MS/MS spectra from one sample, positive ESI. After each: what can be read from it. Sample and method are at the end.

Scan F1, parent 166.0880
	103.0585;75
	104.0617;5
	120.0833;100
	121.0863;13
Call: Mass differences fit CH2O2 to 120.0833. Tentative formulas, best first: C6H16NO2S+ 0.43. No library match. It comes off at 0.4 min.

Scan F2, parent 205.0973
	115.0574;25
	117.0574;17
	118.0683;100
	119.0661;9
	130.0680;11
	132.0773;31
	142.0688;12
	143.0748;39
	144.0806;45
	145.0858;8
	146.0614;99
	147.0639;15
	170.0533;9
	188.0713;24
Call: Best ion formula, uncertain: C11H13N2O2+. This scan alone may not settle the call. Estimated probability 0.89. It comes off at 0.8 min.
Structure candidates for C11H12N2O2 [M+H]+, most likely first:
  Tryptophan, NC(Cc1c[nH]c2ccccc12)C(=O)O (0.19)
  none of these (0.81)
Assigned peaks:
  144.0806 C10H10N+
  146.0614 C9H8NO+
  188.0713 C11H10NO2+

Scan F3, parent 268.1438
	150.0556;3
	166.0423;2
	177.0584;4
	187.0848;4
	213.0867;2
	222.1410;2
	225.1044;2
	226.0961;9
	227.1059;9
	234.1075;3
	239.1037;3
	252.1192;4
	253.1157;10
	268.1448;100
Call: Best ion formula, uncertain: C16H18N3O+. It comes off at 2.6 min.

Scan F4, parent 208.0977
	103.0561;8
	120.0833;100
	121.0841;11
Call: The ion is C11H14NO3+. This scan alone may not settle the call. Much of the strong signal is not assigned to this ion. It comes off at 2.8 min.

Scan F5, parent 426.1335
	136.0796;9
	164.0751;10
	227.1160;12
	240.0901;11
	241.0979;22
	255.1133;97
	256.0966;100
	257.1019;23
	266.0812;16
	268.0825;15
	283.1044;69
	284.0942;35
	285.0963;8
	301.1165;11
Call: Tentative formulas, best first: C18H24N3O7S+ 0.11. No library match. It comes off at 2.8 min.

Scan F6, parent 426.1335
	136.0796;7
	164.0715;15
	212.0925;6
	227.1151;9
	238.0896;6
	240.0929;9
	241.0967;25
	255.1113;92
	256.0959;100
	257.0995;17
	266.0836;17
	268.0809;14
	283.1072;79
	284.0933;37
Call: Tentative formulas, best first: C18H24N3O7S+ 0.11. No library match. It comes off at 2.9 min.

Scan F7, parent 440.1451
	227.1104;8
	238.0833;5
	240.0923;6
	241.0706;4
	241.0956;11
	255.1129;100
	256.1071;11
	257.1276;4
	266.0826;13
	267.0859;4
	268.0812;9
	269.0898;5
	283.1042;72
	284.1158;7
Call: Tentative formulas, best first: C22H22N3O7+ 0.09. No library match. It comes off at 3.1 min.

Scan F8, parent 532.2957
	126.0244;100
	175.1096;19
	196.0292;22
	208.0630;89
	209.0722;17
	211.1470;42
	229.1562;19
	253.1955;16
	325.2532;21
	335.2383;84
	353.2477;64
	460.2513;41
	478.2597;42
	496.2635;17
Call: Ion C26H46NO8S+, likely [M+H]+ of C26H45NO8S; structure open. Likely class: Steroids and steroid derivatives. Estimated probability 0.91. It comes off at 3.6 min.
Structure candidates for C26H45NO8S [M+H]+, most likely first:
  CC(CCC(=O)NCCS(=O)(=O)O)C1CCC2(O)C3C(O)CC4CC(O)CC(O)C4(C)C3CCC12C (0.04)
  CC(CCC(=O)NCCS(=O)(=O)O)C1CCC2C3C(O)C(O)C4CC(O)CCC4(C)C3CC(O)C12C (in silico) (0.03)
  CC(CCC(=O)NCCS(=O)(=O)O)C1C(O)CC2C3C(O)C(O)C4CC(O)CCC4(C)C3CCC21C (in silico) (0.03)
  none of these (0.90)
Assigned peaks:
  196.0292 C5H10NO5S+
  208.0630 C7H14NO4S+
  211.1470 C16H19+
  253.1955 C19H25+
  460.2513 C26H38NO4S+

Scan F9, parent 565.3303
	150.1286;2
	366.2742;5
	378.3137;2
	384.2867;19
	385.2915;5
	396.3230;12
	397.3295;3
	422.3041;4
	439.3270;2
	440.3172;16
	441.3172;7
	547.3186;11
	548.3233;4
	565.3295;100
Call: Mass differences fit H2O to 547.3186. Small ions: 150.1286 C10H16N+. Formula: undetermined. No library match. It comes off at 3.7 min.

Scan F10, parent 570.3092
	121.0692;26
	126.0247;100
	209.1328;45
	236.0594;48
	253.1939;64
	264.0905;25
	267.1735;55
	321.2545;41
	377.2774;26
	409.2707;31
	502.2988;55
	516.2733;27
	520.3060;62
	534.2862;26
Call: Best ion formula, uncertain: C29H48NO8S+. Estimated probability 0.80. It comes off at 3.9 min.
Assigned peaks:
  121.0692 C5H13OS+
  209.1328 C16H17+
  236.0594 C8H14NO5S+
  253.1939 C19H25+
  264.0905 C10H18NO5S+
  267.1735 C19H23O+
  321.2545 C24H33+
  409.2707 C27H37O3+
  516.2733 C29H42NO5S+
  534.2862 C29H44NO6S+

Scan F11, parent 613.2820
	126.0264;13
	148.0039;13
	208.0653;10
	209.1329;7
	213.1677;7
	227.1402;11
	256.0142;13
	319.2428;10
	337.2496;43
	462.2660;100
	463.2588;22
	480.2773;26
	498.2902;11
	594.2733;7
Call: Best ion formula, uncertain: C26H49N2O10S2+. Estimated probability 0.59. It comes off at 3.9 min.
Structure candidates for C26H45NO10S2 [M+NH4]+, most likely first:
  3-Sulfocholyltaurine, CC(CCC(=O)NCCS(=O)(=O)O)C1CCC2C3C(O)CC4CC(OS(=O)(=O)O)CCC4(C)C3CC(O)C12C (0.23)
  CC(CCC(=O)NCCS(=O)(=O)O)C1CCC2C3C(OS(=O)(=O)O)CC4CC(O)CCC4(C)C3CC(O)C12C (0.09)
  CC(CCC(=O)NCCS(=O)(=O)O)C1CCC2C3C(OS(=O)(=O)O)C(O)C4CC(O)CCC4(C)C3CCC12C (0.04)
  none of these (0.64)
Assigned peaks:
  208.0653 C7H14NO4S+
  213.1677 C13H25S+
  227.1402 C11H19N2O3+
  256.0142 C6H10NO8S+
  498.2902 C23H48NO6S2+

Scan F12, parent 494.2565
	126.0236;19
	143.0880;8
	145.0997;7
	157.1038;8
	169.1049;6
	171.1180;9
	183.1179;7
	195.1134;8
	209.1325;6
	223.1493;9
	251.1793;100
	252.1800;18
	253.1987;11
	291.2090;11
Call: Best ion formula, uncertain: C26H40NO6S+. Likely class: Steroids and steroid derivatives. This scan alone may not settle the call. Estimated probability 0.83. It comes off at 3.9 min.
Assigned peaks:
  126.0236 C2H8NO3S+
  143.0880 C8H15S+
  145.0997 C11H13+
  157.1038 C9H17S+
  169.1049 C10H17S+
  171.1180 C13H15+
  183.1179 C14H15+
  209.1325 C16H17+
  251.1793 C19H23+
  253.1987 C16H29S+
  291.2090 C22H27+

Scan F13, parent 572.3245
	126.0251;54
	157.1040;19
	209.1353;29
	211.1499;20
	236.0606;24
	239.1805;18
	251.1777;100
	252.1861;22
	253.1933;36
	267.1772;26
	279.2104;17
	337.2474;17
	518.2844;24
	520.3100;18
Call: Best ion formula, uncertain: C29H50NO8S+. This scan alone may not settle the call. Estimated probability 0.85. It comes off at 4.0 min.
Assigned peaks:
  157.1040 C9H17S+
  209.1353 C13H21S+
  236.0606 C8H14NO5S+
  251.1777 C19H23+
  253.1933 C19H25+
  279.2104 C21H27+

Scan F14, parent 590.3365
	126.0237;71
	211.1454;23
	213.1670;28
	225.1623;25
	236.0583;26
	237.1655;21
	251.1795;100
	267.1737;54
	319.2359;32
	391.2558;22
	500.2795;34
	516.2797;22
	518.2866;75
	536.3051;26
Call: Ion C29H52NO9S+, likely [M+H]+ of C29H51NO9S; structure open. Likely class: Steroids and steroid derivatives. This scan alone may not settle the call. Estimated probability 0.85. It comes off at 4.0 min.
Assigned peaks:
  126.0237 C2H8NO3S+
  213.1670 C13H25S+
  225.1623 C17H21+
  236.0583 C8H14NO5S+
  251.1795 C19H23+
  267.1737 C19H23O+
  500.2795 C29H42NO4S+
  536.3051 C29H46NO6S+

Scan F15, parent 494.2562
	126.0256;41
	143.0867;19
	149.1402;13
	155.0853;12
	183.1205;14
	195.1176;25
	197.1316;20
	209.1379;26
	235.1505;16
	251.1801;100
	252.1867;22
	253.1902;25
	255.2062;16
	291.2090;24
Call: The ion is C26H40NO6S+. Likely class: Steroids and steroid derivatives. This scan alone may not settle the call. Estimated probability 0.91. It comes off at 4.0 min.
Assigned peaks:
  143.0867 C11H11+
  155.0853 C12H11+
  183.1205 C11H19S+
  195.1176 C15H15+
  197.1316 C15H17+
  251.1801 C19H23+
  291.2090 C22H27+

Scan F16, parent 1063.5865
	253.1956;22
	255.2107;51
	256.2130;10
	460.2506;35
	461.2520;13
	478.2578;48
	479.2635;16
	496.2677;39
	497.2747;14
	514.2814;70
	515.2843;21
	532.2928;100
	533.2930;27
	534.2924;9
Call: The ion is C52H91N2O16S2+. Likely class: Steroids and steroid derivatives. Estimated probability 0.94. It comes off at 4.0 min.
Assigned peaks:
  253.1956 C19H25+
  255.2107 C19H27+

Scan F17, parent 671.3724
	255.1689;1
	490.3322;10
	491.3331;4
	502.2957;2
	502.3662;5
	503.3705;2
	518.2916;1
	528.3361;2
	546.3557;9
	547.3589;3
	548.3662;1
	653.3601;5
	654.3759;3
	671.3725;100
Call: Mass differences fit H2O to 653.3601. Tentative formulas, best first: C33H55N2O12+ 0.18. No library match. It comes off at 4.0 min.

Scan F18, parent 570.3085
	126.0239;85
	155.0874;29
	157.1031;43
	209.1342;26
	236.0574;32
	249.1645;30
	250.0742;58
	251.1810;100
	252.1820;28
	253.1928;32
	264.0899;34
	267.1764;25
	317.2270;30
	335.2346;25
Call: Best ion formula, uncertain: C29H48NO8S+. This scan alone may not settle the call. Estimated probability 0.84. It comes off at 4.0 min.
Assigned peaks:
  157.1031 C9H17S+
  249.1645 C19H21+
  250.0742 C9H16NO5S+
  253.1928 C19H25+
  264.0899 C10H18NO5S+
  317.2270 C21H33S+

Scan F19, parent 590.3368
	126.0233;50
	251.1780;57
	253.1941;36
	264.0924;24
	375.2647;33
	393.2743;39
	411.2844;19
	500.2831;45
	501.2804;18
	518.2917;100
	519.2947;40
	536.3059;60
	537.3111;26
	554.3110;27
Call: Ion C29H52NO9S+, likely [M+H]+ of C29H51NO9S; structure open. Likely class: Steroids and steroid derivatives. This scan alone may not settle the call. Estimated probability 0.90. It comes off at 4.1 min.
Assigned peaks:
  126.0233 C2H8NO3S+
  251.1780 C19H23+
  253.1941 C19H25+
  264.0924 C10H18NO5S+
  375.2647 C27H35O+
  518.2917 C29H44NO5S+
  536.3059 C29H46NO6S+
  554.3110 C29H48NO7S+

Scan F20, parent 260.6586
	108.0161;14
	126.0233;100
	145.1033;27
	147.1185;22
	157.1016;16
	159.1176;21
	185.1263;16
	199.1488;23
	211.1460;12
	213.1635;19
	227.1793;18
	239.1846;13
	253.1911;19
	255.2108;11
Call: Formula: undetermined. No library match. It comes off at 4.2 min.

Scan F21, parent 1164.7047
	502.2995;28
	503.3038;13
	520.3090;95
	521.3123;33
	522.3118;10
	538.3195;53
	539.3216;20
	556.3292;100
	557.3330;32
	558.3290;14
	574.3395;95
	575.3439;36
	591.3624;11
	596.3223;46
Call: Best ion formula, uncertain: C58H106N3O16S2+. Another ion of the same compound would help confirm this. Much of the strong signal is not assigned to this ion. It comes off at 4.3 min.

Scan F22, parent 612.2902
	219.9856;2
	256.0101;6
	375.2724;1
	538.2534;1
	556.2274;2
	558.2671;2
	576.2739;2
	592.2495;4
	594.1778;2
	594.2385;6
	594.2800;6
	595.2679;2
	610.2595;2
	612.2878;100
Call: Mass differences fit NH3 to 595.2679, H2O to 594.2800, 2 H2O to 576.2739, C4H8 to 556.2274. Formula: undetermined. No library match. It comes off at 4.4 min.

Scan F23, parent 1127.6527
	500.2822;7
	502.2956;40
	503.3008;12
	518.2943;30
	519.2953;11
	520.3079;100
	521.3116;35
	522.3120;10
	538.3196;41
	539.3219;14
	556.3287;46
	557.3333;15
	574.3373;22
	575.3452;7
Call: Best ion formula, uncertain: C60H96NaO18+. Another ion of the same compound would help confirm this. Much of the strong signal is not assigned to this ion. It comes off at 4.4 min.

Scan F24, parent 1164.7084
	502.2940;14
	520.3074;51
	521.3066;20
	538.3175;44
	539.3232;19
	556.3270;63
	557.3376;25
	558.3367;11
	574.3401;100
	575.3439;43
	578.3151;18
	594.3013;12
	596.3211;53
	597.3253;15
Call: The ion is C58H106N3O16S2+. Another ion of the same compound would help confirm this. Much of the strong signal is not assigned to this ion. It comes off at 4.5 min.

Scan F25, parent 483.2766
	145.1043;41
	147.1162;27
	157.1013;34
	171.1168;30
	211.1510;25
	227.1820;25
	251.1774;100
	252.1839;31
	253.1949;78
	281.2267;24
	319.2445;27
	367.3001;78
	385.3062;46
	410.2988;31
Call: Ion C26H43O6S+, likely [M+H-2H2O]+ of C26H46O8S; structure open. Likely class: Steroids and steroid derivatives. This scan alone may not settle the call. Estimated probability 0.88. It comes off at 4.6 min.
Assigned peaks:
  145.1043 C8H17S+
  147.1162 C11H15+
  157.1013 C12H13+
  171.1168 C13H15+
  211.1510 C13H23S+
  251.1774 C19H23+
  253.1949 C19H25+
  281.2267 C21H29+
  367.3001 C23H43OS+

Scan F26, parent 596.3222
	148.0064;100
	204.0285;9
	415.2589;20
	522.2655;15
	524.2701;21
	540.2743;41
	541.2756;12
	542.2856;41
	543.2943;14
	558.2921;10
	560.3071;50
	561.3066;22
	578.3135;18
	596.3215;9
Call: Tentatively CC(CCC(O)C(C)C(=O)NCCS(=O)(=O)O)C1CCC2C3C(O)CC4CC(O)CCC4(C)C3CC(O)C12C or a related isomer (C29H51NO8S, [M+Na]+). This scan alone may not settle the call. Estimated probability 0.65. It comes off at 4.6 min.
Structure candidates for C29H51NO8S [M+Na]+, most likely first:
  CC(CCC(O)C(C)C(=O)NCCS(=O)(=O)O)C1CCC2C3C(O)CC4CC(O)CCC4(C)C3CC(O)C12C (0.18)
  none of these (0.82)
Assigned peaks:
  148.0064 C4H6NO3S+
  578.3135 C29H49NNaO7S+
  596.3215 precursor

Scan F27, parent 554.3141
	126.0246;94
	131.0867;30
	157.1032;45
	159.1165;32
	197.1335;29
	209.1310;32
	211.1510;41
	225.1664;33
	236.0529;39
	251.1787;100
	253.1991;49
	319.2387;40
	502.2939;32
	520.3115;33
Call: Best ion formula, uncertain: C29H48NO7S+. Likely class: Steroids and steroid derivatives. Estimated probability 0.87. It comes off at 4.7 min.
Assigned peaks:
  131.0867 C10H11+
  157.1032 C9H17S+
  159.1165 C12H15+
  197.1335 C15H17+
  209.1310 C16H17+
  211.1510 C13H23S+
  236.0529 C15H10NS+
  251.1787 C19H23+
  253.1991 C16H29S+

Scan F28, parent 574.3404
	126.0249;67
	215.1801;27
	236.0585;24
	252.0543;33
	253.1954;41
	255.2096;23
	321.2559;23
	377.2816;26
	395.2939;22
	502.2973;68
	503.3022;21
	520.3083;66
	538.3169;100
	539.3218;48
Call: [M+H]+ of C29H51NO8S; probably CC(CCC(O)C(C)C(=O)NCCS(=O)(=O)O)C1CCC2C3C(O)CC4CC(O)CCC4(C)C3CC(O)C12C or a near isomer. Likely class: Steroids and steroid derivatives. Estimated probability 0.74. It comes off at 4.8 min.
Assigned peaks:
  215.1801 C16H23+
  236.0585 C8H14NO5S+
  252.0543 C8H14NO6S+
  253.1954 C19H25+
  255.2096 C19H27+
  377.2816 C27H37O+
  502.2973 C29H44NO4S+
  520.3083 C29H46NO5S+
  538.3169 C29H48NO6S+

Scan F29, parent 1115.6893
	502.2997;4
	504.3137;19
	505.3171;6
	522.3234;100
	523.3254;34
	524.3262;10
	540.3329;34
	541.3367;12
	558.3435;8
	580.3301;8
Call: The ion is C58H103N2O14S2+. Much of the strong signal is not assigned to this ion. It comes off at 4.8 min.

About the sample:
Source given for the study: animalia
Instrument: maXis
Preparation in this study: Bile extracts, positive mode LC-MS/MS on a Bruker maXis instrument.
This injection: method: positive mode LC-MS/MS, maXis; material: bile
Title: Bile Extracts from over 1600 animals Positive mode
Tags: Bile Acids, Animals, Bile Salts
